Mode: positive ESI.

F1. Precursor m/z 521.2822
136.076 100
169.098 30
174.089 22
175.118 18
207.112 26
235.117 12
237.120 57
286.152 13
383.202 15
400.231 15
Low-mass fragments fit 136.076 C8H10NO+. Formula: undetermined. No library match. Elutes at 3.0 min.

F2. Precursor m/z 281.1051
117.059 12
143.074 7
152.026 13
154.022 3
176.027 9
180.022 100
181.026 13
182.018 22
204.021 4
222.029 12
Tentative formulas, best first: C14H18ClN2O2+ 0.13. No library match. Elutes at 3.0 min.

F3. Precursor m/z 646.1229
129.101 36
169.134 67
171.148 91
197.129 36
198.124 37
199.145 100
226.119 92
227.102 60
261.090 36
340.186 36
Low-mass fragments fit 169.134 C9H17N2O+. Formula: undetermined. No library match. Elutes at 3.6 min.

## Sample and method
Organism or sample type: Homo sapiens
MS platform: maXis
Study design: Untargeted LC-MS/MS metabolomics of human breast milk samples from healthy donors, extracted with methanol-water and run in plates alongside solvent blanks. The deposit is a sample collection without an intervention or group comparison.
Material: breast milk
Method: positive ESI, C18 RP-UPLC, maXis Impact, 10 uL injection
Extract: methanol-water (4:1)
Clinical group: healthy
